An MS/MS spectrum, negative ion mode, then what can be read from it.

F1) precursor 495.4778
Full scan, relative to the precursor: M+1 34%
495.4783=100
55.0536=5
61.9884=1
Tentative composition C32H63O3-. A better scan would help confirm this. tR 13.5 min. CE 30.

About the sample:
Sample origin: Caenorhabditis elegans
Instrument: Thermo Orbitrap ID-X Tribrid
Run details: medium: NGM plates with OP50, 51 mM NaCl; time: day 1 adult; material: whole worms (day 1 adults); genotype: wild type; method: negative mode lipidomics, C18; sample source: C.Elegans tissue
Study: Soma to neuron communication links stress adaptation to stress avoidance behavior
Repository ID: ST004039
